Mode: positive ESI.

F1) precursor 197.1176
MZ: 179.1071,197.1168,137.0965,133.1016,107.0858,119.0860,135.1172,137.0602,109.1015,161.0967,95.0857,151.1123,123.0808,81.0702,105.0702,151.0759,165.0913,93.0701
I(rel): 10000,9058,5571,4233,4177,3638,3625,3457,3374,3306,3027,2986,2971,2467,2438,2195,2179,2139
label: C11H15O2+ loss of H2O,C11H17O3+ precursor,C9H13O+ loss of C2H4O2,C10H13+ loss of CH2O2 + H2O,C8H11+ loss of C3H6O3,C9H11+ loss of C2H6O3,C10H15+ loss of CH2O3,C8H9O2+ loss of C3H8O,C8H13+ loss of C3H4O3,C11H13O+ loss of 2 H2O,C7H11+ loss of C4H6O3,C10H15O+ loss of CH2O2,C8H11O+ loss of C3H6O2,C6H9+ loss of C5H8O3,C8H9+ loss of C3H8O3,C9H11O2+ loss of C2H6O,C10H13O2+ loss of CH4O,C7H9+ loss of C4H8O3
-> [M+H]+ of C11H16O3; probably Loliolide, CC1(C)CC(O)CC2(C)OC(=O)C=C12 or a near isomer. Likely class: Benzofurans. Eluted at 95 s.
Candidates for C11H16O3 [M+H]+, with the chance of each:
- Loliolide, CC1(C)CC(O)CC2(C)OC(=O)C=C12: 0.40
- something else: 0.60

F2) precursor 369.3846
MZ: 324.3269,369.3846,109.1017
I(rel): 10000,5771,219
label: C21H42NO+ loss of C2H7N,C23H49N2O+ precursor,-
-> [M+H]+ of C23H48N2O; probably Stearamidopropyl dimethylamine, CCCCCCCCCCCCCCCCCC(=O)NCCCN(C)C or a near isomer. Eluted at 542 s.
Candidates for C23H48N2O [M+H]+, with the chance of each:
- Stearamidopropyl dimethylamine, CCCCCCCCCCCCCCCCCC(=O)NCCCN(C)C: 0.81
- something else: 0.19

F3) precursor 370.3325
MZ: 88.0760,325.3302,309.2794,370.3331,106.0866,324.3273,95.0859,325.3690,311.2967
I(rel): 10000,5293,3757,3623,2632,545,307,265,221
label: C4H10NO+,-,C20H37O2+ loss of C2H7NO,C22H44NO3+ precursor,C4H12NO2+,C21H42NO+ loss of CH2O2,-,-,-
-> Tentatively the lipid FA 18:1 amide of diethanolamine (C22H43NO3, [M+H]+). Eluted at 559 s.

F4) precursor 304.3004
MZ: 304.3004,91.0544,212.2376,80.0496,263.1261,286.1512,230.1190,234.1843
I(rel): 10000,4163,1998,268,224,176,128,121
label: C21H38N+ precursor,C7H7+,C14H30N+ loss of C7H8,C5H6N+,-,-,-,-
-> Likely formula C21H38N ([M]+, ion C21H38N+). Eluted at 585 s.
Candidates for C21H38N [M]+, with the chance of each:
- Benzododecinium, CCCCCCCCCCCC[N+](C)(C)Cc1ccccc1: 0.30
- benzyl-dodecan-2-yl-dimethylazanium, CCCCCCCCCCC(C)[N+](C)(C)Cc1ccccc1: 0.05
- something else: 0.65

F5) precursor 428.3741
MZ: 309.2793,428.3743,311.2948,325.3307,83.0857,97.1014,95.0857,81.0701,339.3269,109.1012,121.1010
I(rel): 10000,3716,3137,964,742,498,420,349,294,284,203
label: C20H37O2+ loss of C5H13NO2,C25H50NO4+ precursor,C20H39O2+ loss of C5H11NO2,-,C6H11+,C7H13+,C7H11+,-,-,-,-
-> Ion formula C25H50NO4+; adduct and structure open. This scan alone may not settle the call. Eluted at 588 s.

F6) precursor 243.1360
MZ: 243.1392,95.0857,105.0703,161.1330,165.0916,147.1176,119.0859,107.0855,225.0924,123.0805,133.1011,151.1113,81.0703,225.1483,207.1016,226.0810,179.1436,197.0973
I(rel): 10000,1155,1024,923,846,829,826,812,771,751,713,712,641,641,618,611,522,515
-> Fragments with one fitting formula: 165.0916 C10H13O2+, 161.1330 C12H17+, 147.1176 C11H15+, 133.1011 C10H13+, 123.0805 C8H11O+, 119.0859 C9H11+, 107.0855 C8H11+, 105.0703 C8H9+, 95.0857 C7H11+, 81.0703 C6H9+. Eluted at 612 s.

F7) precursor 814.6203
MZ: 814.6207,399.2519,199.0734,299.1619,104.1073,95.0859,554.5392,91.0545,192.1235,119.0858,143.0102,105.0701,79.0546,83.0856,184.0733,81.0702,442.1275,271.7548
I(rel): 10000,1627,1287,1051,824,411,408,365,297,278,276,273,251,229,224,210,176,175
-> Fragments with one fitting formula: 119.0858 C9H11+, 105.0701 C8H9+, 104.1073 C5H14NO+, 95.0859 C7H11+, 91.0545 C7H7+, 83.0856 C6H11+, 81.0702 C6H9+, 79.0546 C6H7+. Eluted at 626 s.

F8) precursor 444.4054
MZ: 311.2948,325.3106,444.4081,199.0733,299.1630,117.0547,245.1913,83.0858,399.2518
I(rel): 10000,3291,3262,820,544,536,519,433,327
label: C20H39O2+ loss of C6H15NO2,C21H41O2+ loss of C5H13NO2,C26H54NO4+ precursor,-,-,C5H9O3+,-,C6H11+,-
-> Tentative composition C26H54NO4+. Eluted at 635 s.

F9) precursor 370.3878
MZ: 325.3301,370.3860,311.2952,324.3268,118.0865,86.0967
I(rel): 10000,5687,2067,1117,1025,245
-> Ion formula C23H49N2O+; adduct and structure open. What was isolated is the M+1 isotope of that ion. Eluted at 636 s.

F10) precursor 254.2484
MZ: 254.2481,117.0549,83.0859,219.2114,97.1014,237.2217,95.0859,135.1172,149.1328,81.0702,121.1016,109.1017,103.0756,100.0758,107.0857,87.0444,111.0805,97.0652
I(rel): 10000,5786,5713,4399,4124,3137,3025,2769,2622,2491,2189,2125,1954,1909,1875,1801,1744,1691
label: C16H32NO+ precursor,-,C6H11+ loss of C10H21NO,C16H27+ loss of H2O + NH3,C7H13+ loss of C9H19NO,C16H29O+ loss of NH3,C7H11+ loss of C9H21NO,C10H15+ loss of C6H17NO,-,C6H9+ loss of C10H23NO,C9H13+ loss of C7H19NO,C8H13+ loss of C8H19NO,-,C5H10NO+ loss of C11H22,C8H11+ loss of C8H21NO,-,C7H11O+ loss of C9H21N,C6H9O+ loss of C10H23N
-> Ion formula C16H32NO+; adduct and structure open. Likely class: Fatty Acyls. Eluted at 649 s.

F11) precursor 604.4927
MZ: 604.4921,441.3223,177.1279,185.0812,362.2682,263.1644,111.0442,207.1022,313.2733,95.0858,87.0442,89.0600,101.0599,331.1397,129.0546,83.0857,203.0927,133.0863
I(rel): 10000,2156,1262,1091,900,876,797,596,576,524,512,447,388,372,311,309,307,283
label: C35H67NNaO5+ precursor,-,C12H17O+,C9H13O4+,C20H37NNaO3+,C16H23O3+,C6H7O2+,C12H15O3+,C19H37O3+,C7H11+,C4H7O2+,-,C5H9O2+,-,C6H9O3+,C6H11+,C9H15O5+,-
-> Likely formula C35H67NO5 ([M+Na]+, ion C35H67NNaO5+). Another ion of the same compound would help confirm this. Eluted at 670 s.

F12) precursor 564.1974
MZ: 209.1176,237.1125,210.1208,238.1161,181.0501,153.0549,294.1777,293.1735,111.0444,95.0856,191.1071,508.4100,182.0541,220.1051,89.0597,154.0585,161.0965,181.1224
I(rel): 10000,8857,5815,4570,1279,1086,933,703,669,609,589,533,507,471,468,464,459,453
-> Fragments with one fitting formula: 153.0549 C8H9O3+, 111.0444 C6H7O2+, 95.0856 C7H11+. Eluted at 723 s.

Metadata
Acquired on: Q Exactive
Study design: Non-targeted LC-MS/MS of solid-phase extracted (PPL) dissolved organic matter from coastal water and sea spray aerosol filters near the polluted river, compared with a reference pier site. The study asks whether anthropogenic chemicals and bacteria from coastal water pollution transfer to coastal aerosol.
Run type: blank
Project: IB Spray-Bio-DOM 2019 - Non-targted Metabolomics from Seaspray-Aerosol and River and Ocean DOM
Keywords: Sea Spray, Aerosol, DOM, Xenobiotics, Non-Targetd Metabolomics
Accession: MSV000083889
